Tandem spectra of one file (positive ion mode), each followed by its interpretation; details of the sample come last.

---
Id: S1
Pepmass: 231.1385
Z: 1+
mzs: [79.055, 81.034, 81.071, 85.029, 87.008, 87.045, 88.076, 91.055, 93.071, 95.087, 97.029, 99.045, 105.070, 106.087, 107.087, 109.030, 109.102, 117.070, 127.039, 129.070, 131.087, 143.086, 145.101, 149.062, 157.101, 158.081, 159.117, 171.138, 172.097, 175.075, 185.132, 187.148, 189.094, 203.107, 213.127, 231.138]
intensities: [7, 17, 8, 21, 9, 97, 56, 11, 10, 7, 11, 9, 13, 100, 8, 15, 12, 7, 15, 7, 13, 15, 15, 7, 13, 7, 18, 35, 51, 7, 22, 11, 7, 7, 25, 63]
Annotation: Ion formula C15H19O2+; adduct and structure open. (p = 1.00). Elutes at 198 s.
Chance of each structure: Dehydrocostus lactone, C=C1C(=O)OC2C1CCC(=C)C1CCC(=C)C12 as [M+H]+: 8% | Atractylenolide III, C=C1CCCC2(C)CC3(O)OC(=O)C(C)=C3CC12 as [M+H-H2O]+: 4% | C=C1C(=O)OC2C1CCC1(C)C3CC3C(=C)C21 as [M+H]+: 3% | other: 85%
Peaks: 231.138: C15H19O2+ precursor | 213.127: C15H17O+ loss of H2O | 203.107: C13H15O2+ loss of C2H4 | 187.148: C14H19+ loss of CO2 | 185.132: C14H17+ loss of CH2O2 | 175.075: C11H11O2+ loss of C4H8 | 159.117: C12H15+ loss of C3H4O2 | 157.101: C12H13+ loss of C3H6O2 | 145.101: C11H13+ loss of C4H6O2 | 143.086: C11H11+ loss of C4H8O2 | 129.070: C10H9+ loss of C5H10O2 | 117.070: C9H9+ loss of C6H10O2 | 109.102: C8H13+ loss of C7H6O2 | 105.070: C8H9+ loss of C7H10O2 | 99.045: C5H7O2+ loss of C10H12 | 97.029: C5H5O2+ loss of C10H14 | 91.055: C7H7+ loss of C8H12O2 | 87.045: C4H7O2+ loss of C11H12 | 85.029: C4H5O2+ loss of C11H14 | 81.071: C6H9+ loss of C9H10O2 | 81.034: C5H5O+ loss of C10H14O | 79.055: C6H7+ loss of C9H12O2

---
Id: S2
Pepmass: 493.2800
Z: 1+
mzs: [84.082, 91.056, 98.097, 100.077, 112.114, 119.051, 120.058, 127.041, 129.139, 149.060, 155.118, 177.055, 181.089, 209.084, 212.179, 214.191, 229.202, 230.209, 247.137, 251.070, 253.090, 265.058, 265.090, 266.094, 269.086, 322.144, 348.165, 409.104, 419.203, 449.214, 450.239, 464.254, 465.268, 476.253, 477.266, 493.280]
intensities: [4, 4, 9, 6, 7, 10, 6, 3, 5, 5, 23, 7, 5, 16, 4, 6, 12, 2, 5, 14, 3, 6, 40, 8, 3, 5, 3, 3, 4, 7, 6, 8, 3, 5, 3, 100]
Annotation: Tentatively O=C1C2c3cc(ccc3OC2c2ccc(O)cc2)C2CC(O)=NCCCN1CCCCNCCCN2 or a related isomer (C28H36N4O4, [M+H]+). (p = 0.51). Elutes at 199 s.
Chance of each structure for C28H36N4O4 [M+H]+: O=C1C2c3cc(ccc3OC2c2ccc(O)cc2)C2CC(O)=NCCCN1CCCCNCCCN2: 35% | O=C1CC2NCCCNCCCCN(CCCN1)C(=O)C=Cc1ccc(O)c(c1)Oc1ccc2cc1: 12% | O=C1CC2NCCCNCCCCN(CCCN1)C(=O)C1c3c(cccc32)OC1c1ccc(O)cc1: 11% | O=C1CC2NCCCCNCCCN(CCCN1)C(=O)C1c3cc2ccc3OC1c1ccc(O)cc1: 6% | other: 36%
Peaks: 493.280: C28H37N4O4+ precursor | 464.254: C27H34N3O4+ loss of CH3N | 450.239: C26H32N3O4+ loss of C2H5N | 322.144: C20H20NO3+ loss of C8H17N3O | 265.090: C20H11N+• | 251.070: C16H11O3+ | 247.137: C18H17N+• | 229.202: C11H25N4O+ | 214.191: C11H24N3O+ | 209.084: C14H11NO+• | 181.089: C13H11N+• | 177.055: C10H9O3+ | 155.118: C8H15N2O+ | 149.060: C9H9O2+ | 129.139: C7H17N2+ | 120.058: C8H8O+• | 98.097: C6H12N+

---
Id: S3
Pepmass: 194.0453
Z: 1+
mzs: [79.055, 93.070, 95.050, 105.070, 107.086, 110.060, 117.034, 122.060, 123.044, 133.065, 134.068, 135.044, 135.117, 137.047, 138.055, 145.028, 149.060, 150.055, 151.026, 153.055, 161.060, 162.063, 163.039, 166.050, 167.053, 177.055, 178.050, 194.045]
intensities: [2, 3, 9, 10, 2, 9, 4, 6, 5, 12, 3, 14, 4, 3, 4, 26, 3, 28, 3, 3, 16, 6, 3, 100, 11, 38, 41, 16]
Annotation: Ion formula C9H8NO4+; adduct and structure open. Elutes at 201 s.

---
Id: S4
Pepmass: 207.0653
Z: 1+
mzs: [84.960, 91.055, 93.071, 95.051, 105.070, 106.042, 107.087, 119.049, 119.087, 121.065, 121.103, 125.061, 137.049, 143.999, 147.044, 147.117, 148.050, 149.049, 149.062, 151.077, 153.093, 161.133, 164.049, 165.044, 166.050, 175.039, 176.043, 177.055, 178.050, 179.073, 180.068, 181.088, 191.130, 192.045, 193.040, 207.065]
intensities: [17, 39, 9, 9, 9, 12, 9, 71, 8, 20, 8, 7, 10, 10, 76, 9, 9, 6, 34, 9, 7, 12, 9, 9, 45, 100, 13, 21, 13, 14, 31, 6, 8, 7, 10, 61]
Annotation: Likely Sinapic acid, COc1cc(C=CC(=O)O)cc(OC)c1O or a close isomer (C11H12O5, [M+H-H2O]+). (p = 0.76). Elutes at 201 s.
Chance of each structure: Sinapic acid, COc1cc(C=CC(=O)O)cc(OC)c1O as [M+H-H2O]+: 48% | 4-methoxy-8h-[1,3]dioxolo[4,5-h]chromene, COc1cc2c(c3c1OCO3)OCC=C2 as [M+H]+: 4% | other: 48%
Peaks: 207.065: C11H11O4+ precursor | 177.055: C10H9O3+ loss of CH2O | 175.039: C10H7O3+ loss of CH4O | 147.044: C9H7O2+ loss of C2H4O2 | 121.065: C8H9O+ loss of C3H2O3 | 119.049: C8H7O+ loss of C3H4O3 | 106.042: C7H6O+• | 105.070: C8H9+ loss of C3H2O4 | 91.055: C7H7+ loss of C4H4O4

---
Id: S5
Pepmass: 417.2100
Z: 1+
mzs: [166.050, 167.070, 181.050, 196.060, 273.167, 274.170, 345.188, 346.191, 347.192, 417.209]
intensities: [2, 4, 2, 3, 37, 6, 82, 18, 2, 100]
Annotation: Best ion formula, uncertain: C18H34NaO9+. Another ion of the same compound would help confirm this. (p = 0.72). Elutes at 202 s.
Peaks: 417.209: C18H34NaO9+ precursor | 345.188: C15H30NaO7+ loss of C3H4O2 | 273.167: C12H26NaO5+ loss of C6H8O4 | 167.070: C9H11O3+

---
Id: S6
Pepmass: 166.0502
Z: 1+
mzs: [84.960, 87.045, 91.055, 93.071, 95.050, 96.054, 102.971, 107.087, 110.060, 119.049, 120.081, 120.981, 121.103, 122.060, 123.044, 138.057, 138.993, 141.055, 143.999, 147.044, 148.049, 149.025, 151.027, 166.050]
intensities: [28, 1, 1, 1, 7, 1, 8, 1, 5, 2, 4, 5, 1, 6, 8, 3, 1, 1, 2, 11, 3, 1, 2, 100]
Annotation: Likely formula C8H7NO3 ([M+H]+, ion C8H8NO3+). Elutes at 202 s.

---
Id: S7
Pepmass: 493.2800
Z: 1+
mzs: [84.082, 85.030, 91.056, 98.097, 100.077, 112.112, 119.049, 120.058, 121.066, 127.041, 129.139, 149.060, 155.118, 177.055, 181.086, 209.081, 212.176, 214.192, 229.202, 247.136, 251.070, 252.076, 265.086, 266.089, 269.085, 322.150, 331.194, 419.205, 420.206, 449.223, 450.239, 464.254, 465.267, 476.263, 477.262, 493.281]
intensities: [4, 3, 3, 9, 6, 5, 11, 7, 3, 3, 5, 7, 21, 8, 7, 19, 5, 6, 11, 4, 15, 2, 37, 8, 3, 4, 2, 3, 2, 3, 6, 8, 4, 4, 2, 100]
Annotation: By mass alone: 129.139 C7H17N2+, 112.112 C7H14N+, 98.097 C6H12N+. No confident formula. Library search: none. Elutes at 205 s.

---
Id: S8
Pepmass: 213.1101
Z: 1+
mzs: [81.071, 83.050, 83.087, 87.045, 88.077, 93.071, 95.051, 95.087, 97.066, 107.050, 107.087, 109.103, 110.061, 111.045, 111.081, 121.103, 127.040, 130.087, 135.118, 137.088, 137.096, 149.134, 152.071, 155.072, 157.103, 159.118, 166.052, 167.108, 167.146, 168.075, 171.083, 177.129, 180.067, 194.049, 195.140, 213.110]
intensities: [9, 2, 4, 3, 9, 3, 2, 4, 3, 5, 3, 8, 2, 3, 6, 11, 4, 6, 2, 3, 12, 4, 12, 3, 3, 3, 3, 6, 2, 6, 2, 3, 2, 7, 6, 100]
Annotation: Best ion formula, uncertain: C9H18NaO4+. Another ion of the same compound would help confirm this. Elutes at 207 s.

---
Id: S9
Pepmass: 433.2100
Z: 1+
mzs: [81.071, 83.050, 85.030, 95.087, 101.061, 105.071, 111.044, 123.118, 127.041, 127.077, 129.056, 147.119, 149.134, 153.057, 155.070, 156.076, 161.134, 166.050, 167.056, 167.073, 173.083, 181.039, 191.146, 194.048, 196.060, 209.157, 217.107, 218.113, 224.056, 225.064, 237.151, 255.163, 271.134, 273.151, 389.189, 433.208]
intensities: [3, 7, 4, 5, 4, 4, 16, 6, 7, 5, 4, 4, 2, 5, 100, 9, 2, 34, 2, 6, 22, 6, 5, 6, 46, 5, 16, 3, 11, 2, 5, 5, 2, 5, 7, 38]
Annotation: By mass alone: 111.044 C6H7O2+, 83.050 C5H7O+. No confident formula. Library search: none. Elutes at 207 s.

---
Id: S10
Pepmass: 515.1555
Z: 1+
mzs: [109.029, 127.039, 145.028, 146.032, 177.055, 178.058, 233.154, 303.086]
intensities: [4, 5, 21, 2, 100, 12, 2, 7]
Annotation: Likely formula C26H26O11 ([M+H]+, ion C26H27O11+). Class: Cinnamic acids and derivatives. (p = 0.71). Elutes at 207 s.
Chance of each structure for C26H28O12 [M+H-H2O]+: COc1cc(C=CC(=O)OC2C(O)C(O)C(O)C(OC(=O)C=Cc3ccc(O)c(OC)c3)C2O)ccc1O: 9% | COc1cc(C=CC(=O)OC2C(O)C(O)C(OC(=O)C=Cc3ccc(O)c(OC)c3)C(O)C2O)ccc1O: 6% | other: 85%
Peaks: 303.086: C16H15O6+ | 177.055: C10H9O3+ | 145.028: C9H5O2+ | 127.039: C6H7O3+ | 109.029: C6H5O2+

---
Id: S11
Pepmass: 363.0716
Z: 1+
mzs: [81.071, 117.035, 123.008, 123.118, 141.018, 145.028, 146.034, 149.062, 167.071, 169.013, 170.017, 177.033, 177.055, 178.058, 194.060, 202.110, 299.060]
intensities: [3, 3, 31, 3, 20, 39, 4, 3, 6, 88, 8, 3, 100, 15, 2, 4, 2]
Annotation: Best ion formula, uncertain: C17H15O9+. Possibly formed in the source. (p = 0.81). Elutes at 208 s.
Peaks: 177.055: C10H9O3+ loss of C7H6O6 | 169.013: C7H5O5+ loss of C10H10O4 | 167.071: C9H11O3+ loss of C8H4O6 | 145.028: C9H5O2+ | 141.018: C6H5O4+

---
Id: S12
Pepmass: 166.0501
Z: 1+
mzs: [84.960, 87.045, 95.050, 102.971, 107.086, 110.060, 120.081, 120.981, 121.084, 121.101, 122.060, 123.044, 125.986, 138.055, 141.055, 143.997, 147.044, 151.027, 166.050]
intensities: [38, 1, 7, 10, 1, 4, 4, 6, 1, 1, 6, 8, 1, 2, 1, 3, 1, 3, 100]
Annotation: Ion formula C8H8NO3+; adduct and structure open. Possibly formed in the source. Elutes at 208 s.

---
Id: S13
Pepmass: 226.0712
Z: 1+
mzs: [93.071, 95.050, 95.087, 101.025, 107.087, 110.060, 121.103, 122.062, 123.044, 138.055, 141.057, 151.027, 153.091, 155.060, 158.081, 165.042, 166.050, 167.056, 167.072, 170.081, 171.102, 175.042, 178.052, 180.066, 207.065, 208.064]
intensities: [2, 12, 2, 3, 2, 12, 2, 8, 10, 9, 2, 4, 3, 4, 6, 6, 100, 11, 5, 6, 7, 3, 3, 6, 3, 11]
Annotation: Tentatively HDMBOA, COc1ccc2c(c1)OC(O)C(=O)N2OC (C10H11NO5, [M+H]+). (p = 0.63). Elutes at 210 s.
Chance of each structure for C10H11NO5 [M+H]+: HDMBOA, COc1ccc2c(c1)OC(O)C(=O)N2OC: 63% | 4-hydroxy-2,7-dimethoxy-1,4-benzoxazin-3-one, COc1ccc2c(c1)OC(OC)C(=O)N2O: 4% | COC(=O)C(=O)Nc1cc(OC)ccc1O (in silico): 3% | other: 30%
Peaks: 180.066: C9H10NO3+ loss of CH2O2 | 170.081: C8H12NO3+ loss of C2O2 | 166.050: C8H8NO3+ loss of C2H4O2 | 138.055: C7H8NO2+ loss of C3H4O3 | 123.044: C7H7O2+ loss of C3H5NO3 | 110.060: C6H8NO+ loss of C4H4O4 | 95.050: C6H7O+ loss of C4H5NO4

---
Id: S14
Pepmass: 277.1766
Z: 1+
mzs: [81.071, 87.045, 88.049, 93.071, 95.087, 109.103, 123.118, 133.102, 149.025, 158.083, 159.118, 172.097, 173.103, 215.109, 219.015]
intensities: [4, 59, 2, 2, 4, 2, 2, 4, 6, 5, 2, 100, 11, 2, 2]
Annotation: Best ion formula, uncertain: C12H25N2O5+. (p = 0.90). Elutes at 211 s.
Peaks: 172.097: C8H14NO3+ loss of C4H11NO2 | 95.087: C7H11+ loss of C5H14N2O5 | 87.045: C4H7O2+ loss of C8H18N2O3

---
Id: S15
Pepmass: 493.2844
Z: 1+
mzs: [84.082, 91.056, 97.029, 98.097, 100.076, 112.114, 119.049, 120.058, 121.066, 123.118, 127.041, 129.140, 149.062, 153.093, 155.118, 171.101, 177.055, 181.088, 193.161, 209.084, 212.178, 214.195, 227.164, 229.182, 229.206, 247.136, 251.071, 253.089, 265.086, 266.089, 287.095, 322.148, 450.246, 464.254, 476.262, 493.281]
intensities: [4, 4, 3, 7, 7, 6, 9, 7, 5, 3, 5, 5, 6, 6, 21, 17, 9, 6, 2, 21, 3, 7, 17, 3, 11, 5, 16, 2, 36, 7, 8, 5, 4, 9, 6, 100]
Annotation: By mass alone: 123.118 C9H15+, 100.076 C5H10NO+, 98.097 C6H12N+, 97.029 C5H5O2+. No confident formula. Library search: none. Elutes at 211 s.

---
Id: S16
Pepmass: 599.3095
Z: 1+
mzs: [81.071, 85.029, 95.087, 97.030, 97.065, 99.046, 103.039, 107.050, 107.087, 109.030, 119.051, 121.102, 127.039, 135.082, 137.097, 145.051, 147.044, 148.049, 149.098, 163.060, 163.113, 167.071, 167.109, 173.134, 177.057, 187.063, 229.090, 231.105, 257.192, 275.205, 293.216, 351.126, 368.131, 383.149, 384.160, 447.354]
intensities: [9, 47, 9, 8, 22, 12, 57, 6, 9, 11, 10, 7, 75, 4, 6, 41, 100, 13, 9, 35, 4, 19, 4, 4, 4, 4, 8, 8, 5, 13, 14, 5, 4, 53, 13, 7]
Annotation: Best ion formula, uncertain: C30H47O12+. This scan alone may not settle the call. (p = 0.76). Elutes at 212 s.
Peaks: 167.071: C9H11O3+ | 163.060: C6H11O5+ | 147.044: C9H7O2+ | 137.097: C9H13O+ | 127.039: C6H7O3+ | 121.102: C9H13+ | 107.050: C7H7O+ | 103.039: C4H7O3+ | 97.065: C6H9O+ | 85.029: C4H5O2+

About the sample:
Species: Zea mays
MS platform: Q-Exactive
Study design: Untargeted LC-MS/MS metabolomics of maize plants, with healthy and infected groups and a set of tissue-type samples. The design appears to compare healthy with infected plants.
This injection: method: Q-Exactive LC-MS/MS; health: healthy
Data set: 3D-Maize I
Tags: Maize, Metabolomics, LC-MS/MS
Repository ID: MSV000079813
